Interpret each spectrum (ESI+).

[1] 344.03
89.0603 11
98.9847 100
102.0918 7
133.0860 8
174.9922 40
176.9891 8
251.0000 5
By mass alone: 102.0918 C5H12NO+, 89.0603 C4H9O2+. No confident formula. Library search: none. Observed at 259 s.

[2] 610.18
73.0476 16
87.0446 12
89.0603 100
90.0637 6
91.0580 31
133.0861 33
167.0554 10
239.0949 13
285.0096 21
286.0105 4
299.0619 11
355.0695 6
By mass alone: 89.0603 C4H9O2+, 87.0446 C4H7O2+. Commonly read as 89.0603 (polyethylene glycol unit), though other structures fit. No confident formula. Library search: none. Observed at 259 s.

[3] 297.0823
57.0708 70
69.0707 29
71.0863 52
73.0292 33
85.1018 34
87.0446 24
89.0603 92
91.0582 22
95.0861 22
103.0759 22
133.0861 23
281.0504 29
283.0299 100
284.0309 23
By mass alone: 103.0759 C5H11O2+, 95.0861 C7H11+, 89.0603 C4H9O2+, 87.0446 C4H7O2+, 85.1018 C6H13+, 73.0292 C3H5O2+, 71.0863 C5H11+, 69.0707 C5H9+, 57.0708 C4H9+. Commonly read as 89.0603 (polyethylene glycol unit), though other structures fit. No confident formula. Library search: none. Observed at 259 s.

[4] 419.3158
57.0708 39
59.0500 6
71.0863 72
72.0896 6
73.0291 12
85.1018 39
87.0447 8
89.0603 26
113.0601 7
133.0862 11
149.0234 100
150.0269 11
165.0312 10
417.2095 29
By mass alone: 113.0601 C6H9O2+, 89.0603 C4H9O2+, 87.0447 C4H7O2+, 85.1018 C6H13+, 73.0291 C3H5O2+, 71.0863 C5H11+, 59.0500 C3H7O+, 57.0708 C4H9+. Commonly read as 89.0603 (polyethylene glycol unit), though other structures fit. No confident formula. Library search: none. Observed at 259 s.

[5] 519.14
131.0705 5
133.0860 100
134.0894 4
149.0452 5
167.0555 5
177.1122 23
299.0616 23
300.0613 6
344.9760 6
Reads as siloxane background ion. Estimated probability 0.95. Observed at 260 s.

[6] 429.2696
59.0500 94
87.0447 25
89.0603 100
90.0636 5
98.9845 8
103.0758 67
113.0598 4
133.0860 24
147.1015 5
By mass alone: 103.0758 C5H11O2+, 89.0603 C4H9O2+, 87.0447 C4H7O2+, 59.0500 C3H7O+. Commonly read as 89.0603 (polyethylene glycol unit), though other structures fit. No confident formula. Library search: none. Observed at 261 s.

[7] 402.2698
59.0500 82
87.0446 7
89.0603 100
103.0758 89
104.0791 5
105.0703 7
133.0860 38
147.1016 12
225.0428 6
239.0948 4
By mass alone: 105.0703 C8H9+, 103.0758 C5H11O2+, 89.0603 C4H9O2+, 87.0446 C4H7O2+, 59.0500 C3H7O+. Commonly read as 89.0603 (polyethylene glycol unit), though other structures fit. No confident formula. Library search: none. Observed at 262 s.

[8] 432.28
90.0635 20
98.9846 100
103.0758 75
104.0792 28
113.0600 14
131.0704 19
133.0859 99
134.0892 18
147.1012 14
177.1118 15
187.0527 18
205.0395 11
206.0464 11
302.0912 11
By mass alone: 113.0600 C6H9O2+, 103.0758 C5H11O2+. No confident formula. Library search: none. Observed at 262 s.

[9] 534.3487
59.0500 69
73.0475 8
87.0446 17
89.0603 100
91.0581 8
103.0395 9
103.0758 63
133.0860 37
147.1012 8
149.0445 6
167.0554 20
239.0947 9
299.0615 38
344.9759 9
By mass alone: 103.0758 C5H11O2+, 103.0395 C4H7O3+, 89.0603 C4H9O2+, 87.0446 C4H7O2+, 59.0500 C3H7O+. Commonly read as 89.0603 (polyethylene glycol unit), though other structures fit. No confident formula. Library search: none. Observed at 263 s.

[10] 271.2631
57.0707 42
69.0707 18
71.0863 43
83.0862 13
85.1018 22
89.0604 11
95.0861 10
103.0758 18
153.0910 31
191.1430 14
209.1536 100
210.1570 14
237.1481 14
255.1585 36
By mass alone: 103.0758 C5H11O2+, 89.0604 C4H9O2+, 85.1018 C6H13+, 83.0862 C6H11+, 71.0863 C5H11+, 69.0707 C5H9+, 57.0707 C4H9+. No confident formula. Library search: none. Observed at 263 s.

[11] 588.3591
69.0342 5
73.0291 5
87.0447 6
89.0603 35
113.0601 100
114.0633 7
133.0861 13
By mass alone: 113.0601 C6H9O2+, 89.0603 C4H9O2+, 87.0447 C4H7O2+, 69.0342 C4H5O+. Commonly read as 89.0603 (polyethylene glycol unit), though other structures fit. No confident formula. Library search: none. Observed at 263 s.

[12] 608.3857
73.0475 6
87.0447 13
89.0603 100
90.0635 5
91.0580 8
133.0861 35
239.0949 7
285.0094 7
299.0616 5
By mass alone: 89.0603 C4H9O2+, 87.0447 C4H7O2+. Commonly read as 89.0603 (polyethylene glycol unit), though other structures fit. No confident formula. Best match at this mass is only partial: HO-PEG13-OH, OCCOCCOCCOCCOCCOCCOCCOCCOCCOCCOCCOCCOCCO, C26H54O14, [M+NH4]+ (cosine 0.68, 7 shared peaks). Observed at 264 s.

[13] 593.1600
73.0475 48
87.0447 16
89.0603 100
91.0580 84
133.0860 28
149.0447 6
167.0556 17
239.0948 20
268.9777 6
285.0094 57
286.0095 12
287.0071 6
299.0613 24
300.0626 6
By mass alone: 89.0603 C4H9O2+, 87.0447 C4H7O2+. Commonly read as 89.0603 (polyethylene glycol unit), though other structures fit. No confident formula. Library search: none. Observed at 264 s.

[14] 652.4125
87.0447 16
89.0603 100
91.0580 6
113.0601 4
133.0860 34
By mass alone: 89.0603 C4H9O2+, 87.0447 C4H7O2+. Commonly read as 89.0603 (polyethylene glycol unit), though other structures fit. No confident formula. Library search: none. Observed at 266 s.

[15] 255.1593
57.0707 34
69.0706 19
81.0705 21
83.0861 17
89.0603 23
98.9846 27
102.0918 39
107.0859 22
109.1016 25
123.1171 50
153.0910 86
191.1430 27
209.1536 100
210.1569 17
By mass alone: 123.1171 C9H15+, 109.1016 C8H13+, 107.0859 C8H11+, 102.0918 C5H12NO+, 89.0603 C4H9O2+, 83.0861 C6H11+, 81.0705 C6H9+, 69.0706 C5H9+, 57.0707 C4H9+. Commonly read as 89.0603 (polyethylene glycol unit), though other structures fit. No confident formula. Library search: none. Observed at 266 s.

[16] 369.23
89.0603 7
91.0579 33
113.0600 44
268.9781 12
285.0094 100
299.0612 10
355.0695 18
Reads as metal adduct ion. Estimated probability 0.90. Observed at 266 s.

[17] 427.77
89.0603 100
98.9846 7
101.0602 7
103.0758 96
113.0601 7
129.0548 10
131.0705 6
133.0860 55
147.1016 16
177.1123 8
By mass alone: 113.0601 C6H9O2+, 103.0758 C5H11O2+, 101.0602 C5H9O2+, 89.0603 C4H9O2+. Commonly read as 89.0603 (polyethylene glycol unit), though other structures fit. No confident formula. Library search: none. Observed at 266 s.

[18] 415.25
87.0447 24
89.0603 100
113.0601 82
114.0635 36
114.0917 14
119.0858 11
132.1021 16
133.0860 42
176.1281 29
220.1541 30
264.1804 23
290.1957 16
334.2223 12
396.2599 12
By mass alone: 119.0858 C9H11+, 114.0917 C6H12NO+, 113.0601 C6H9O2+, 89.0603 C4H9O2+, 87.0447 C4H7O2+. Commonly read as 89.0603 (polyethylene glycol unit), though other structures fit. No confident formula. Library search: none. Observed at 266 s.

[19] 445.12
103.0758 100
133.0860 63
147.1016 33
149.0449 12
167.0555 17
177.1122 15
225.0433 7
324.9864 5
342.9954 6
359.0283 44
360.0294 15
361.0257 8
Reads as metal adduct ion. Estimated probability 0.63. Observed at 267 s.

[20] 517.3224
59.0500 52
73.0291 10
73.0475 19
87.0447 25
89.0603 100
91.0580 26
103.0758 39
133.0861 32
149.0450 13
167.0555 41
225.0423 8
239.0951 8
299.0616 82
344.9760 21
By mass alone: 103.0758 C5H11O2+, 89.0603 C4H9O2+, 87.0447 C4H7O2+, 73.0291 C3H5O2+, 59.0500 C3H7O+. Commonly read as 89.0603 (polyethylene glycol unit), though other structures fit. No confident formula. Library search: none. Observed at 267 s.

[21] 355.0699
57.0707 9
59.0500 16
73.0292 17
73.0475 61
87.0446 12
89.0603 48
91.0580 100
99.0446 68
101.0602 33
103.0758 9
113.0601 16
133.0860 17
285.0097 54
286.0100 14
Reads as siloxane background ion. Estimated probability 0.95. Observed at 267 s.

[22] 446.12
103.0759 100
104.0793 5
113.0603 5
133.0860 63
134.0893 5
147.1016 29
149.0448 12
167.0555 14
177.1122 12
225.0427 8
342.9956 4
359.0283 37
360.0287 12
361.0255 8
By mass alone: 103.0759 C5H11O2+. No confident formula. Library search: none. Observed at 267 s.

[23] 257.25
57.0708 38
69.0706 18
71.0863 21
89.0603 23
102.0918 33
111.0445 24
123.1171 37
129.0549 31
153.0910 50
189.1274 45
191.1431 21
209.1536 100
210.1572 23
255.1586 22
By mass alone: 89.0603 C4H9O2+, 71.0863 C5H11+, 69.0706 C5H9+, 57.0708 C4H9+. Commonly read as 89.0603 (polyethylene glycol unit), though other structures fit. No confident formula. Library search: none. Observed at 267 s.

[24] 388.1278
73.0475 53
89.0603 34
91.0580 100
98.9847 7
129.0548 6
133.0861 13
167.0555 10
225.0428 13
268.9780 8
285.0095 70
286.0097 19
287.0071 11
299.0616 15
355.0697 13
Reads as siloxane background ion. Estimated probability 0.95. Observed at 267 s.

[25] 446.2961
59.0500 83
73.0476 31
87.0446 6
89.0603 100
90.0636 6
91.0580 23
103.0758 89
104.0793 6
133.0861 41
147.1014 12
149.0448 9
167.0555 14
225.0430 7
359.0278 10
By mass alone: 103.0758 C5H11O2+, 89.0603 C4H9O2+, 87.0446 C4H7O2+, 59.0500 C3H7O+. Commonly read as 89.0603 (polyethylene glycol unit), though other structures fit. No confident formula. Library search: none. Observed at 268 s.

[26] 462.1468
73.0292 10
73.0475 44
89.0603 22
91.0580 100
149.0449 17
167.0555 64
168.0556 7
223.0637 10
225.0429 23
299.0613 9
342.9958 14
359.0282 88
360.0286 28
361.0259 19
Reads as siloxane background ion. Estimated probability 0.95. Observed at 268 s.

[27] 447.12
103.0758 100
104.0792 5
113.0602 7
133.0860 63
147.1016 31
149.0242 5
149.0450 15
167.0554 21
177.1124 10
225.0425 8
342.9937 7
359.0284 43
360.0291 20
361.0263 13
By mass alone: 113.0602 C6H9O2+, 103.0758 C5H11O2+. No confident formula. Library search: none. Observed at 268 s.

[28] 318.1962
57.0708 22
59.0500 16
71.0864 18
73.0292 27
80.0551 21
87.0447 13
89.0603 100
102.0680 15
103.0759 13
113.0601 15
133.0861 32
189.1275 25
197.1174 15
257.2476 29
By mass alone: 113.0601 C6H9O2+, 103.0759 C5H11O2+, 89.0603 C4H9O2+, 87.0447 C4H7O2+, 73.0292 C3H5O2+, 71.0864 C5H11+, 59.0500 C3H7O+, 57.0708 C4H9+. Commonly read as 89.0603 (polyethylene glycol unit), though other structures fit. No confident formula. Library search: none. Observed at 268 s.

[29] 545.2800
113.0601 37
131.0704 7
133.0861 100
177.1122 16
By mass alone: 113.0601 C6H9O2+. No confident formula. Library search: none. Observed at 268 s.

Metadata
Sample origin: Theonella swinhoei
Mass spectrometer: Q Exactive
Preparation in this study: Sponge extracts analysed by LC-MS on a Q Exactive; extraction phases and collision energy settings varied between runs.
Project: Theonella swinhoei (white chemotype)
